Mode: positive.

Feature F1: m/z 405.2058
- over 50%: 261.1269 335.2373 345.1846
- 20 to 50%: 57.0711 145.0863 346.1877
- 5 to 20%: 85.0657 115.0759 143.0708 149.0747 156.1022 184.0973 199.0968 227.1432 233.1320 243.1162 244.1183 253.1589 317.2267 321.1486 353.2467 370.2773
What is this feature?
Neutral losses: C2H4O2 to 345.1846. Fragments with one fitting formula: 85.0657 C5H9O+, 57.0711 C4H9+. No confident formula. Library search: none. Retention 7.4 min.

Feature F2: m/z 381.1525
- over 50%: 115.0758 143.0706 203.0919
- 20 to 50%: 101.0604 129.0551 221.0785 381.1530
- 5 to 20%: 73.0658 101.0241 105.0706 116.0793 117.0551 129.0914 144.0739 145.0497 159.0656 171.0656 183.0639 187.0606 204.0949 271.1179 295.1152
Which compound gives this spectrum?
Fragments with one fitting formula: 117.0551 C5H9O3+, 105.0706 C8H9+, 101.0604 C5H9O2+, 101.0241 C4H5O3+, 73.0658 C4H9O+. Formula candidates: C17H26NaO8+ (score 0.18, explains 96%). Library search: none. Retention 7.4 min.

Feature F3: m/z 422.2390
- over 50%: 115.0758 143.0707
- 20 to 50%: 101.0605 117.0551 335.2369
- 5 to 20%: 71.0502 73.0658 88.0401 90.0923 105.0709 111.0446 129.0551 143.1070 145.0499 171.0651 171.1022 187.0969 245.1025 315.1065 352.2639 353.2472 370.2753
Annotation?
Fragments with one fitting formula: 117.0551 C5H9O3+, 105.0709 C8H9+, 101.0605 C5H9O2+, 90.0923 C4H12NO+, 88.0401 C3H6NO2+, 73.0658 C4H9O+, 71.0502 C4H7O+. Formula candidates: C19H36NO9+ (score 0.47, explains 79%). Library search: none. Retention 7.4 min.

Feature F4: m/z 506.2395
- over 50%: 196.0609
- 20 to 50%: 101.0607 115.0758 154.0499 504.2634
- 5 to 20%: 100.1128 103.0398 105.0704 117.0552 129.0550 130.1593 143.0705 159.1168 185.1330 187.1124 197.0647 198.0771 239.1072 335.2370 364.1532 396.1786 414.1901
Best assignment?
C26H36NO9+; most likely C26H35NO9 as [M+H]+. No structure assigned. (p = 0.81). Retention 7.4 min.
Peaks: 100.1128 C6H14N+; 101.0607 C5H9O2+; 103.0398 C4H7O3+; 105.0704 C8H9+; 115.0758 C6H11O2+; 117.0552 C5H9O3+; 129.0550 C6H9O3+; 130.1593 C8H20N+; 154.0499 C7H8NO3+; 159.1168 C12H15+; 185.1330 C14H17+; 187.1124 C13H15O+; 196.0609 C9H10NO4+; 198.0771 C9H12NO4+; 239.1072 C16H15O2+; 335.2370 C24H31O+; 396.1786 C20H28O8+•

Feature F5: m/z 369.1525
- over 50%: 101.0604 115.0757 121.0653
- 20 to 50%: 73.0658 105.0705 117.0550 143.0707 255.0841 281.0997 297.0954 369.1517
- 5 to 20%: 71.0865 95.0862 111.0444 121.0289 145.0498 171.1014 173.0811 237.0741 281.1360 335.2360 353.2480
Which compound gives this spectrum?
Ion formula probably C18H25O8+. A better scan would help confirm this. (p = 0.80). Retention 7.4 min.
Peaks: 71.0865 C5H11+; 73.0658 C4H9O+; 95.0862 C7H11+; 101.0604 C5H9O2+; 105.0705 C8H9+; 111.0444 C6H7O2+; 115.0757 C6H11O2+; 117.0550 C5H9O3+; 121.0289 C7H5O2+; 121.0653 C8H9O+; 145.0498 C6H9O4+; 171.1014 C9H15O3+; 173.0811 C8H13O4+; 369.1517 C18H25O8+ precursor

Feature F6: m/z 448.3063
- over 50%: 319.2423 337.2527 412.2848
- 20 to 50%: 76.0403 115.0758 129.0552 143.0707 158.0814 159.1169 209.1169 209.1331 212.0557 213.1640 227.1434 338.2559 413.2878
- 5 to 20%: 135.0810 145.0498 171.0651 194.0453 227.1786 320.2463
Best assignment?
[M+H-H2O]+ of C26H43NO6; probably glycocholic acid, CC(CCC(=O)NCC(=O)O)C1CCC2C3C(O)CC4CC(O)CCC4(C)C3CC(O)C12C or a near isomer. Class: Steroids and steroid derivatives. (p = 0.75). Retention 7.5 min.
Peaks: 76.0403 C2H6NO2+; 115.0758 C6H11O2+; 129.0552 C6H9O3+; 135.0810 C9H11O+; 145.0498 C6H9O4+; 158.0814 C7H12NO3+; 159.1169 C12H15+; 171.0651 C8H11O4+; 194.0453 C9H8NO4+; 209.1169 C12H17O3+; 209.1331 C16H17+; 212.0557 C9H10NO5+; 213.1640 C16H21+; 227.1434 C16H19O+; 319.2423 C24H31+; 337.2527 C24H33O+; 412.2848 C26H38NO3+ (2 H2O lost)

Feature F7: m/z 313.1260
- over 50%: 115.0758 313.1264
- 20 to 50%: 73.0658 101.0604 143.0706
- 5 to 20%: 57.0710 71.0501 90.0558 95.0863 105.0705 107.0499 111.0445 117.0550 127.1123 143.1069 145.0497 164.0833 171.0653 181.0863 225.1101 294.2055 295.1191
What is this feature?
Fragments with one fitting formula: 117.0550 C5H9O3+, 107.0499 C7H7O+, 105.0705 C8H9+, 95.0863 C7H11+, 90.0558 C3H8NO2+, 73.0658 C4H9O+, 71.0501 C4H7O+, 57.0710 C4H9+. No confident formula. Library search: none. Retention 7.5 min.

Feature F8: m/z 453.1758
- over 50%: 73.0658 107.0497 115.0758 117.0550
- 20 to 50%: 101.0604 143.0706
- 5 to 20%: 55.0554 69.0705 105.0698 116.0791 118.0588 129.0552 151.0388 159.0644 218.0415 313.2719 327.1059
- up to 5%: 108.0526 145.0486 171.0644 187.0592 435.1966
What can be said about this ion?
Fragments with one fitting formula: 117.0550 C5H9O3+, 105.0698 C8H9+, 101.0604 C5H9O2+, 73.0658 C4H9O+, 69.0705 C5H9+, 55.0554 C4H7+. No confident formula. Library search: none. Retention 7.5 min.

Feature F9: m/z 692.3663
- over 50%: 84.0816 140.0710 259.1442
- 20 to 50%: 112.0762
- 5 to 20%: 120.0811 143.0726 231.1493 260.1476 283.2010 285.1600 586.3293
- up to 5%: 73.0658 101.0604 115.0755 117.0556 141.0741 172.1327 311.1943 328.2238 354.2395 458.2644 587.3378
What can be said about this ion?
Fragments with one fitting formula: 120.0811 C8H10N+, 84.0816 C5H10N+. No confident formula. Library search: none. Retention 7.5 min.

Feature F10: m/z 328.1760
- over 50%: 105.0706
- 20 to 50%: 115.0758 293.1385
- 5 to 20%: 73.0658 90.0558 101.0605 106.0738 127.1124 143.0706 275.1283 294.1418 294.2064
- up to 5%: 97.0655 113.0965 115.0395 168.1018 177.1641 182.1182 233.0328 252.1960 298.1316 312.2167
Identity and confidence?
Ion formula probably C16H26NO6+. (p = 0.65). Retention 7.5 min.
Peaks: 73.0658 C4H9O+; 101.0605 C5H9O2+; 105.0706 C8H9+; 115.0395 C5H7O3+; 115.0758 C6H11O2+; 127.1124 C8H15O+; 275.1283 C16H19O4+ (2 H2O + NH3 lost); 293.1385 C16H21O5+ (H2O + NH3 lost); 298.1316 C14H20NO6+ (C2H6 lost)

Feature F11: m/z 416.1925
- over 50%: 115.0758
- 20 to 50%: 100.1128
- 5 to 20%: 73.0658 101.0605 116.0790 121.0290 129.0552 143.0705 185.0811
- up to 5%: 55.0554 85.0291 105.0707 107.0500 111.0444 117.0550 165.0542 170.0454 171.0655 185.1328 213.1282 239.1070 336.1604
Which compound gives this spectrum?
Fragments with one fitting formula: 101.0605 C5H9O2+, 100.1128 C6H14N+, 73.0658 C4H9O+. Formula candidates: C19H30NO9+ (score 0.49, explains 92%). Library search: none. Retention 7.5 min.

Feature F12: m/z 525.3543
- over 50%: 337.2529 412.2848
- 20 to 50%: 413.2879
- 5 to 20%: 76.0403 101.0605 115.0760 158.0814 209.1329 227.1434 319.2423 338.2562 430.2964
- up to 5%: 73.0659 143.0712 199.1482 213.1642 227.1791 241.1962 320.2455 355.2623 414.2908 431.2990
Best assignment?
C28H49N2O7+; most likely C28H45NO7 as [M+NH4]+. No structure assigned. Retention 7.5 min.

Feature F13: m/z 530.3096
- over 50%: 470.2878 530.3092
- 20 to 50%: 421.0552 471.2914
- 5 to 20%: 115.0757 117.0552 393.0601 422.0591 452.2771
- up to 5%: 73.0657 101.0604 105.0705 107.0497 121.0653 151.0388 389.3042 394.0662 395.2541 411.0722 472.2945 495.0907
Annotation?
C28H45NNaO7+; most likely C28H45NO7 as [M+Na]+. No structure assigned. Class: Steroids and steroid derivatives. A better scan would help confirm this. (p = 0.91). Retention 7.5 min.
Peaks: 107.0497 C7H7O+; 115.0757 C6H11O2+; 117.0552 C5H9O3+; 452.2771 C26H39NNaO4+ (C2H6O3 lost); 470.2878 C26H41NNaO5+ (C2H4O2 lost); 530.3092 C28H45NNaO7+ precursor

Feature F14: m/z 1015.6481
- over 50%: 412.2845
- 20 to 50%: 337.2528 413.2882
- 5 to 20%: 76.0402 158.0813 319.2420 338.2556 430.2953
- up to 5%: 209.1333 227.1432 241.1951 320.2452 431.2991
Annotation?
Ion formula probably C56H91N2O14+. Class: Steroids and steroid derivatives. (p = 0.82). Retention 7.6 min.
Chance of each structure for C28H45NO7 [2M+H]+: CC(=O)OC1CCC2(C)C(C1)CC(O)C1C2CC(O)C2(C)C(C(C)CCC(=O)NCC(=O)O)CCC12 (in silico): 0.07; CC(=O)OC1CC2CC(O)CCC2(C)C2CC(O)C3(C)C(C(C)CCC(=O)NCC(=O)O)CCC3C12 (in silico): 0.05; CC(=O)OC1CC2C(C(O)CC3CC(O)CCC32C)C2CCC(C(C)CCC(=O)NCC(=O)O)C12C (in silico): 0.03; none of these: 0.85
Peaks: 76.0402 C2H6NO2+; 158.0813 C7H12NO3+; 209.1333 C16H17+; 227.1432 C16H19O+; 319.2420 C24H31+; 337.2528 C24H33O+; 412.2845 C26H38NO3+; 430.2953 C26H40NO4+

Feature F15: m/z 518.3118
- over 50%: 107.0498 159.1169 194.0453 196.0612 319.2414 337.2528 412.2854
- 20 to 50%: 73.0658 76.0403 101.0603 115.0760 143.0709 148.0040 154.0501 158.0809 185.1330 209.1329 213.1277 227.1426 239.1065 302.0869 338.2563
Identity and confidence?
Ion formula probably C29H44NO7+. (p = 0.56). Retention 7.6 min.
Peaks: 73.0658 C4H9O+; 76.0403 C2H6NO2+; 101.0603 C5H9O2+; 107.0498 C7H7O+; 115.0760 C6H11O2+; 154.0501 C7H8NO3+; 158.0809 C7H12NO3+; 159.1169 C12H15+; 185.1330 C14H17+; 194.0453 C9H8NO4+; 196.0612 C9H10NO4+; 209.1329 C16H17+; 213.1277 C15H17O+; 227.1426 C16H19O+; 239.1065 C16H15O2+; 319.2414 C24H31+; 337.2528 C24H33O+; 412.2854 C26H38NO3+

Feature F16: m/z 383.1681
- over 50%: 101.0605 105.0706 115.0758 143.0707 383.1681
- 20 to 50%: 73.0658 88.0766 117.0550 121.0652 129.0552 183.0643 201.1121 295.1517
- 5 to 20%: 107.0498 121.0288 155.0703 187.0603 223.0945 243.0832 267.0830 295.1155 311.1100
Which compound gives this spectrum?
Fragments with one fitting formula: 117.0550 C5H9O3+, 105.0706 C8H9+, 101.0605 C5H9O2+, 88.0766 C4H10NO+, 73.0658 C4H9O+. No confident formula. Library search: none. Retention 7.6 min.

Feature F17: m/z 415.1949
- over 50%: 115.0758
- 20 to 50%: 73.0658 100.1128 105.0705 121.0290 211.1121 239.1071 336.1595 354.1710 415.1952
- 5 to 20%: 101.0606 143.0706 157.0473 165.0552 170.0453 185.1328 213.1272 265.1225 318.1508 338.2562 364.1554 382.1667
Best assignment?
Fragments with one fitting formula: 105.0705 C8H9+, 101.0606 C5H9O2+, 100.1128 C6H14N+, 73.0658 C4H9O+. No confident formula. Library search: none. Retention 7.6 min.

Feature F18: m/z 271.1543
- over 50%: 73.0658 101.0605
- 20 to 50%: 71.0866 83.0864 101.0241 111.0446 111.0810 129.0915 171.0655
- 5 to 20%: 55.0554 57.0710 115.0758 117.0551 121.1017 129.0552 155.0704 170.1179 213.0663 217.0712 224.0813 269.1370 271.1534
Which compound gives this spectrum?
Ion formula probably C14H23O5+. (p = 0.75). Retention 7.6 min.
Peaks: 55.0554 C4H7+; 57.0710 C4H9+; 71.0866 C5H11+; 73.0658 C4H9O+; 83.0864 C6H11+; 101.0241 C4H5O3+; 101.0605 C5H9O2+; 111.0446 C6H7O2+; 111.0810 C7H11O+; 115.0758 C6H11O2+; 117.0551 C5H9O3+; 121.1017 C9H13+; 129.0552 C6H9O3+; 129.0915 C7H13O2+; 155.0704 C8H11O3+; 171.0655 C8H11O4+; 271.1534 C14H23O5+ precursor

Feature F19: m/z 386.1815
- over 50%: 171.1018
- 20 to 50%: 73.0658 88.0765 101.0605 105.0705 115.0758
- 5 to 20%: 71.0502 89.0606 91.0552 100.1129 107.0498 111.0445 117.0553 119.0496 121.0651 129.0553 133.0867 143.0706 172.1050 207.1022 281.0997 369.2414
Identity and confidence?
Formula candidates: C18H28NO8+ (score 0.80, explains 88%). Assuming C18H28NO8+: peaks explained: 207.1022 C12H15O3+, 171.1018 C9H15O3+, 133.0867 C6H13O3+, 129.0553 C6H9O3+, 121.0651 C8H9O+, 119.0496 C8H7O+, 117.0553 C5H9O3+, 115.0758 C6H11O2+, 111.0445 C6H7O2+, 107.0498 C7H7O+, 105.0705 C8H9+, 101.0605 C5H9O2+, 91.0552 C7H7+, 89.0606 C4H9O2+, 73.0658 C4H9O+, 71.0502 C4H7O+. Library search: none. Retention 7.6 min.

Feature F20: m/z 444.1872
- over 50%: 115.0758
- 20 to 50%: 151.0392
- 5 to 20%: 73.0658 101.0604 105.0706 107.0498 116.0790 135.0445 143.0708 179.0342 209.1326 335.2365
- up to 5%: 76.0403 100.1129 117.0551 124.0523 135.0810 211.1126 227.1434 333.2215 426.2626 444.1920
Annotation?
Fragments with one fitting formula: 105.0706 C8H9+, 73.0658 C4H9O+. Formula candidates: C20H30NO10+ (score 0.48, explains 86%). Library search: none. Retention 7.6 min.

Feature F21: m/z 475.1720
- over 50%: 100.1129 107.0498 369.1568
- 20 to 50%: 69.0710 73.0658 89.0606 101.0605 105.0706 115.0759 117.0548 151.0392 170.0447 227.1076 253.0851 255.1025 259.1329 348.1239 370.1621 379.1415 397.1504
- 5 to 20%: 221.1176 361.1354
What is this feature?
Fragments with one fitting formula: 117.0548 C5H9O3+, 105.0706 C8H9+, 101.0605 C5H9O2+, 100.1129 C6H14N+, 89.0606 C4H9O2+, 73.0658 C4H9O+, 69.0710 C5H9+. Formula candidates: C23H27N2O9+ (score 0.10, explains 95%). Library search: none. Retention 7.7 min.

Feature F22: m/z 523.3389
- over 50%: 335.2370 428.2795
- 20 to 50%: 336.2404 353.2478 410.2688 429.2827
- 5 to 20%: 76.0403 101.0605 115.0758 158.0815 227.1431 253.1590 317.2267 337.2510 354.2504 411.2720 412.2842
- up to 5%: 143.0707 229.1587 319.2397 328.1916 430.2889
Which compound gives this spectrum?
C28H47N2O7+; most likely C28H43NO7 as [M+NH4]+. No structure assigned. Retention 7.7 min.

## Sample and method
Source: Fusarium fujikuroi
Instrument: Q Exactive
This injection: material: culture extract; medium: high-nitrogen ICI medium (60 mM NH4NO3); treatment: conditioned medium of R. solanacearum ΔrmyA mutant (no ralsolamycin)
Data set: Fusarium
Tags: Co-Culture 10% ICI 100% ICI
